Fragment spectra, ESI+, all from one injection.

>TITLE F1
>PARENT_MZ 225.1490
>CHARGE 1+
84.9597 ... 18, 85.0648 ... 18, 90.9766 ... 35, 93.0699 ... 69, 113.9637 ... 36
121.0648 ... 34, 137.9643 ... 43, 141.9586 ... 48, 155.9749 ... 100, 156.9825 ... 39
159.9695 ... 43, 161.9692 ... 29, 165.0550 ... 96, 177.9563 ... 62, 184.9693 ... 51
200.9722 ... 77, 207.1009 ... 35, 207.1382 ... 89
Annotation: Composition C13H21O3+; not identified further. A better scan would help confirm this. Much of the strong signal is not assigned to this ion. Elutes at 11 s.

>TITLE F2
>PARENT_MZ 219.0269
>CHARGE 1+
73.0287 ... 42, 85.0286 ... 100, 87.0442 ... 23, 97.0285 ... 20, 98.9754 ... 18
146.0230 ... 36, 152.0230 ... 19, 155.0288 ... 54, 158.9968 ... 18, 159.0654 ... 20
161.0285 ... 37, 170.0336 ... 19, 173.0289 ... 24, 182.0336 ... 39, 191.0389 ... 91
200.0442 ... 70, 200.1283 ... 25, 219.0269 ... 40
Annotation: Best ion formula, uncertain: C6H12KO6+. A better scan would help confirm this. Much of the strong signal is not assigned to this ion. Elutes at 17 s.

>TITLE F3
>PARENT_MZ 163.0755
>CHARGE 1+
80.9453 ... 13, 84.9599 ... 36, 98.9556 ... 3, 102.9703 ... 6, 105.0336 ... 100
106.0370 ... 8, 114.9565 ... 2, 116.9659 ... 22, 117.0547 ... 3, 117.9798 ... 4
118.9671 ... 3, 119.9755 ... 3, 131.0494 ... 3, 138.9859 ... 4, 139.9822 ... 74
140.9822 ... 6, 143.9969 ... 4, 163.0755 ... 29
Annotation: Composition C10H11O2+; not identified further. Possibly formed in the source. Much of the strong signal is not assigned to this ion. Elutes at 10 s.

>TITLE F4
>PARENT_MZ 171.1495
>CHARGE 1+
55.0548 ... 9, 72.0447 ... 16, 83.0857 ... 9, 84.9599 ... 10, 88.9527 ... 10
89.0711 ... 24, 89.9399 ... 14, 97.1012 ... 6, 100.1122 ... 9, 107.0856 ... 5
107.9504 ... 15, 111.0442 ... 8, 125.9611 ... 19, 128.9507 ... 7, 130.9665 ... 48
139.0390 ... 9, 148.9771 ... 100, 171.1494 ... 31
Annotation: Best ion formula, uncertain: C9H19N2O+. Much of the strong signal is not assigned to this ion. Elutes at 6 s.

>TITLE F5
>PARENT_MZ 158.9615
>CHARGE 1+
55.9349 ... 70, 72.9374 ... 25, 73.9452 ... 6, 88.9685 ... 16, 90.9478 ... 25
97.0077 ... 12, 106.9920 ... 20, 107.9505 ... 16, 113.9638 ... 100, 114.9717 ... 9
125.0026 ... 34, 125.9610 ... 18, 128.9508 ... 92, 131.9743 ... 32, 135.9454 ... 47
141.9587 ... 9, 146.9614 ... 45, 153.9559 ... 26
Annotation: Reads as inorganic or metal-containing ion. Elutes at 5 s.

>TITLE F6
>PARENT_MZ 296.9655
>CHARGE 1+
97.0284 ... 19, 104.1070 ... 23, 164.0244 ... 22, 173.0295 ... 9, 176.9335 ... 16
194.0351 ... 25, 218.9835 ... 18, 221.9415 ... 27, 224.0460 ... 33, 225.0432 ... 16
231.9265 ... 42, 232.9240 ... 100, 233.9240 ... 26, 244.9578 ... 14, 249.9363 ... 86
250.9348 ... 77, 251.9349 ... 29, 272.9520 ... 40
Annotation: Reads as inorganic or metal-containing ion. Elutes at 14 s.

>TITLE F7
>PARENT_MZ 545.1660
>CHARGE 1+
143.0192 ... 3, 155.0189 ... 3, 173.0297 ... 2, 185.0293 ... 4 (C4H9O8+), 203.0533 ... 15 (C6H12NaO6+)
227.0405 ... 8 (C6H11O9+), 245.0507 ... 25 (C6H13O10+), 246.0525 ... 6, 263.0630 ... 2, 305.0714 ... 36 (C8H17O12+)
306.0733 ... 9, 313.0604 ... 3, 317.0718 ... 4 (C9H17O12+), 335.0826 ... 4, 365.1059 ... 100 (C12H22NaO11+)
366.1095 ... 15, 425.1143 ... 2
Annotation: Best ion formula, uncertain: C18H34NaO17+. This ion alone may not settle the call. Elutes at 18 s.

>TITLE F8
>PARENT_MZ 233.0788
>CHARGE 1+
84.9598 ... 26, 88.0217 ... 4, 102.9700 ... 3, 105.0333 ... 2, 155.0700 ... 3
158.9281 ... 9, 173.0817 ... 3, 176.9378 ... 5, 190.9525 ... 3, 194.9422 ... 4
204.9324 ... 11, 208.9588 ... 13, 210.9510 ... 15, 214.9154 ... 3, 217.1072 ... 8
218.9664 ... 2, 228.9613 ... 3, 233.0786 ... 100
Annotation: Composition C11H14NaO4+; not identified further. This ion alone may not settle the call. Elutes at 13 s.

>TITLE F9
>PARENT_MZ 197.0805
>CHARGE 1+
73.0288 ... 48 (C3H5O2+), 81.0700 ... 30 (C6H9+), 93.0699 ... 23 (C7H9+), 105.0336 ... 28 (C7H5O+), 109.0648 ... 33 (C7H9O+)
125.0597 ... 24 (C7H9O2+), 126.9557 ... 40, 131.9510 ... 28, 137.0597 ... 51 (C8H9O2+), 144.9659 ... 24
149.9619 ... 35, 151.0392 ... 86 (C8H7O3+), 172.9525 ... 24, 172.9776 ... 26, 174.9850 ... 100
179.0703 ... 34 (C10H11O3+), 179.1062 ... 24, 197.0799 ... 27 (C10H13O4+ (precursor))
Annotation: Likely formula C10H12O4 ([M+H]+, ion C10H13O4+). Elutes at 7 s.

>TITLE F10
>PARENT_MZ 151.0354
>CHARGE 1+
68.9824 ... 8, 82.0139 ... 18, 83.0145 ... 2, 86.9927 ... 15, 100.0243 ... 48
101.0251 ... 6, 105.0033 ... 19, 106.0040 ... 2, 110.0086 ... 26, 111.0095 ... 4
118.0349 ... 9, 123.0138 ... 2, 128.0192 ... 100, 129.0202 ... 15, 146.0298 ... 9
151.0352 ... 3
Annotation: Likely magnesium adduct ion: MgC5H7N2O2+. Elutes at 14 s.

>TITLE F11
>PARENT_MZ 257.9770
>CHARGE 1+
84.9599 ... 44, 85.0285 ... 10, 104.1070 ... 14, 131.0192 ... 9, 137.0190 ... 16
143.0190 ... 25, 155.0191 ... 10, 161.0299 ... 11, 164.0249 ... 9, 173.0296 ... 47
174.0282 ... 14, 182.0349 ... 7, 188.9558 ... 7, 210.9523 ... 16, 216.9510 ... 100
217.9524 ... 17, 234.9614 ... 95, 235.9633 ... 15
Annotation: Reads as inorganic or metal-containing ion. A better scan would help confirm this. Elutes at 14 s.

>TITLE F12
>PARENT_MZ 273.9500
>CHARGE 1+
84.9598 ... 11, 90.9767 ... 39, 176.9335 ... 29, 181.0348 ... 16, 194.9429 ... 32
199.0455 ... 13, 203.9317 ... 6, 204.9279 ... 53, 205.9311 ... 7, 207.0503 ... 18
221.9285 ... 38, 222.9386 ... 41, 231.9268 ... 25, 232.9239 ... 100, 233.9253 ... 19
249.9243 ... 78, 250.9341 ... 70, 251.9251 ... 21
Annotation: Reads as inorganic or metal-containing ion. Elutes at 14 s.

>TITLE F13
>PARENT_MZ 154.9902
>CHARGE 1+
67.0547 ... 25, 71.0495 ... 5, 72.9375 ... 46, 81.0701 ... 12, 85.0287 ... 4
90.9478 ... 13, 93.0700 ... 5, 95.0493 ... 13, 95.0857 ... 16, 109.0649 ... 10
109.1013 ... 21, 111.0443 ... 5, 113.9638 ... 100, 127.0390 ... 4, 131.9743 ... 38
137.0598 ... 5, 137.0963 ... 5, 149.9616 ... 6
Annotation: Likely iron adduct ion: FeC4H7N2O+. Elutes at 8 s.

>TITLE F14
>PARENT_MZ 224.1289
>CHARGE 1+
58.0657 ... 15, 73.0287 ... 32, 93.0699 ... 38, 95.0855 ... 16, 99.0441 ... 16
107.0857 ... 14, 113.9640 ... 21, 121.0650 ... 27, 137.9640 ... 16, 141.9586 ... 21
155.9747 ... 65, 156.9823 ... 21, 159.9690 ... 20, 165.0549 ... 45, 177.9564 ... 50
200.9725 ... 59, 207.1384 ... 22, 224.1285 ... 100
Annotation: Composition C12H18NO3+; not identified further. A better scan would help confirm this. Elutes at 6 s.

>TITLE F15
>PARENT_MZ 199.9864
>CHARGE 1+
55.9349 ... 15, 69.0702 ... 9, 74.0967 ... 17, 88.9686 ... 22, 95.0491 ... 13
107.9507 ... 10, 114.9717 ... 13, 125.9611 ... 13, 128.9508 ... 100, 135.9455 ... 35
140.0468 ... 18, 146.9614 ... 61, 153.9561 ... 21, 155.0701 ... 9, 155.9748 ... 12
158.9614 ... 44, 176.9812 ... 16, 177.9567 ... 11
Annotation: Reads as inorganic or metal-containing ion. Elutes at 5 s.

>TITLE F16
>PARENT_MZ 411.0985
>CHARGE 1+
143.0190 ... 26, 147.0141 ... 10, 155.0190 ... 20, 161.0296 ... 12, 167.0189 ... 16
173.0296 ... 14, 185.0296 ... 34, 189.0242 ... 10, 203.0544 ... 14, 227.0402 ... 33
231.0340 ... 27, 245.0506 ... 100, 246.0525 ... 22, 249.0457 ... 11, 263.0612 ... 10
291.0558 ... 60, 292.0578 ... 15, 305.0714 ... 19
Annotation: Precursor loses C6H10O5 to 249.0457, C6H12O6 to 231.0340. Ranked ion formulas (unconfirmed): C19H20N2NaO5S+, score 0.09. Elutes at 17 s.

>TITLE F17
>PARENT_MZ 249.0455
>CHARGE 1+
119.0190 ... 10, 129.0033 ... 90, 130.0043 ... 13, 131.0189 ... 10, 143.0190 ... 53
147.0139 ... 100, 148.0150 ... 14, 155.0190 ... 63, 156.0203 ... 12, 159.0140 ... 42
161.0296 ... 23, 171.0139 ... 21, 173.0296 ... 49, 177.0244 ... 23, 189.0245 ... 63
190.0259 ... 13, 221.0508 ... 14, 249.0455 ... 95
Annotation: Precursor loses CO to 221.0508, C2H4O2 to 189.0245. Elutes at 15 s.

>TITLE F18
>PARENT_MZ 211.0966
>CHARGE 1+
57.0340 ... 2, 95.0494 ... 4 (C6H7O+), 95.0855 ... 2, 99.0441 ... 3, 105.0336 ... 66 (C7H5O+)
106.0368 ... 5, 109.1013 ... 4, 133.1012 ... 3, 135.1168 ... 2, 146.0305 ... 4
149.0599 ... 100 (C9H9O2+), 150.0633 ... 12, 168.0768 ... 2, 193.1224 ... 2
Annotation: [M+H]+ of C11H14O4; a weak lead is 2-(2-Hydroxyethoxy)ethyl benzoate, O=C(OCCOCCO)c1ccccc1 or something close to it. Class: Benzene and substituted derivatives. Elutes at 14 s.
Candidates for C11H14O4 [M+H]+, with the chance of each: 2-(2-Hydroxyethoxy)ethyl benzoate, O=C(OCCOCCO)c1ccccc1, p=0.44; other, p=0.56

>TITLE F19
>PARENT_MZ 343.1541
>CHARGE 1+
87.0437 ... 2, 89.0599 ... 3, 105.0336 ... 66 (C7H5O+), 106.0370 ... 3, 163.0755 ... 100 (C10H11O2+)
164.0787 ... 11
Annotation: Tentatively Di(propylene glycol) dibenzoate, CC(COCC(C)OC(=O)c1ccccc1)OC(=O)c1ccccc1 (C20H22O5, [M+H]+). Class: Benzene and substituted derivatives. Elutes at 6 s.
Candidates for C20H22O5 [M+H]+, with the chance of each: Di(propylene glycol) dibenzoate, CC(COCC(C)OC(=O)c1ccccc1)OC(=O)c1ccccc1, p=0.61; 2-(2-benzoyloxypropoxy)propyl benzoate, CC(COC(=O)c1ccccc1)OCC(C)OC(=O)c1ccccc1, p=0.11; 3-(3-benzoyloxypropoxy)propyl benzoate, O=C(OCCCOCCCOC(=O)c1ccccc1)c1ccccc1, p=0.10; 2-(1-benzoyloxypropan-2-yloxy)propyl benzoate, CC(COC(=O)c1ccccc1)OC(C)COC(=O)c1ccccc1, p=0.09; other, p=0.09

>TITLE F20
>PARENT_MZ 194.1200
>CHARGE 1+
58.0657 ... 16 (C3H8N+), 87.0441 ... 7 (C4H7O2+), 89.0598 ... 66, 93.0700 ... 9 (C7H9+), 105.0701 ... 8 (C8H9+)
107.0493 ... 7 (C7H7O+), 107.0858 ... 11 (C8H11+), 121.1012 ... 7 (C9H13+), 130.0165 ... 11, 133.0862 ... 19
135.0441 ... 44 (C8H7O2+), 135.0805 ... 9 (C9H11O+), 149.0600 ... 8 (C9H9O2+), 149.0964 ... 8 (C10H13O+), 170.9724 ... 15
177.0914 ... 6 (C11H13O2+), 177.1642 ... 10, 194.1176 ... 100 (C11H16NO2+ (precursor))
Annotation: Likely formula C11H15NO2 ([M+H]+, ion C11H16NO2+). Elutes at 13 s.

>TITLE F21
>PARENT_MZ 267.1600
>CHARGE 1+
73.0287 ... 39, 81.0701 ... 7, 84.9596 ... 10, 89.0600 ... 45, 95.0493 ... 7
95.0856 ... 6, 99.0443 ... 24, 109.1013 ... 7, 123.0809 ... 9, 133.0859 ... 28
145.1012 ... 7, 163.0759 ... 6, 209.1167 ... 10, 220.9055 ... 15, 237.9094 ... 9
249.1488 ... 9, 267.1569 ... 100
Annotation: Precursor loses H2O to 249.1488. Ranked ion formulas (unconfirmed): C15H23O4+, score 0.83. If C15H23O4+: peaks explained: 249.1488 C15H21O3+, 209.1167 C12H17O3+, 163.0759 C10H11O2+, 145.1012 C11H13+, 109.1013 C8H13+, 99.0443 C5H7O2+, 95.0856 C7H11+, 95.0493 C6H7O+, 81.0701 C6H9+, 73.0287 C3H5O2+. Elutes at 7 s.

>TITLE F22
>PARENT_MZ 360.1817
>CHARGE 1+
61.0289 ... 5 (C2H5O2+), 62.9822 ... 6, 69.0339 ... 7 (C4H5O+), 85.0286 ... 100 (C4H5O2+), 90.9767 ... 7
91.0390 ... 8 (C3H7O3+), 97.0285 ... 21 (C5H5O2+), 109.0285 ... 7 (C6H5O2+), 127.0390 ... 38 (C6H7O3+), 145.0496 ... 74 (C6H9O4+)
146.0531 ... 5, 163.0603 ... 18 (C6H11O5+), 202.9777 ... 19, 230.0059 ... 5, 231.0022 ... 6
240.9540 ... 9, 242.0058 ... 7, 243.0022 ... 10
Annotation: [M+NH4]+ of C20H22O5; a weak lead is Di(propylene glycol) dibenzoate, CC(COCC(C)OC(=O)c1ccccc1)OC(=O)c1ccccc1 or something close to it. Class: Benzene and substituted derivatives. A better scan would help confirm this. Elutes at 15 s.
Candidates for C20H22O5 [M+NH4]+, with the chance of each: Di(propylene glycol) dibenzoate, CC(COCC(C)OC(=O)c1ccccc1)OC(=O)c1ccccc1, p=0.29; 2-(2-benzoyloxypropoxy)propyl benzoate, CC(COC(=O)c1ccccc1)OCC(C)OC(=O)c1ccccc1, p=0.15; 2-(1-benzoyloxypropan-2-yloxy)propyl benzoate, CC(COC(=O)c1ccccc1)OC(C)COC(=O)c1ccccc1, p=0.08; 3-(3-benzoyloxypropoxy)propyl benzoate, O=C(OCCCOCCCOC(=O)c1ccccc1)c1ccccc1, p=0.04; other, p=0.44

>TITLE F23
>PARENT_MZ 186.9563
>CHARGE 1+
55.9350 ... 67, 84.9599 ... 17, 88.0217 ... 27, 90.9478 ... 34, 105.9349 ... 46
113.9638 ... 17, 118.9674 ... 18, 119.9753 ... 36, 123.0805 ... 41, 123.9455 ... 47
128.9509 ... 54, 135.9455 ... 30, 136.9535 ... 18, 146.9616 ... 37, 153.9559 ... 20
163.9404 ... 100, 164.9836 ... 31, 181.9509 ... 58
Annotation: Reads as inorganic or metal-containing ion. Elutes at 6 s.

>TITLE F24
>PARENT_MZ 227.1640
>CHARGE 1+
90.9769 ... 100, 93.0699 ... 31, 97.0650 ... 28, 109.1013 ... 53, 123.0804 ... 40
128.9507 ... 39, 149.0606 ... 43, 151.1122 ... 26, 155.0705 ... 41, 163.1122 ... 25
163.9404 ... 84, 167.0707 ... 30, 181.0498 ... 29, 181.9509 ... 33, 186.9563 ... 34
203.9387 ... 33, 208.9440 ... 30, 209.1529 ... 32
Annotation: Likely formula C13H22O3 ([M+H]+, ion C13H23O3+). Elutes at 9 s.

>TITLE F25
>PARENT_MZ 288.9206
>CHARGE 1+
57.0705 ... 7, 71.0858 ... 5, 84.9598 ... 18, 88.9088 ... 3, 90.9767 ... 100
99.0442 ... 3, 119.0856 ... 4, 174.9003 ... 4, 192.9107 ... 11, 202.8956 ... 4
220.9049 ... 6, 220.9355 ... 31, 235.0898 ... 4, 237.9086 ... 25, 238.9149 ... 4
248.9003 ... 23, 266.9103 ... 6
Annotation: Reads as inorganic or metal-containing ion. Elutes at 7 s.

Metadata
Sample origin: Homo sapiens
MS platform: Q Exactive
Method: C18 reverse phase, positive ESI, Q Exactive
Time: day 12
Extract: ethanol-water (9:1)
Material: arm skin swab
MassIVE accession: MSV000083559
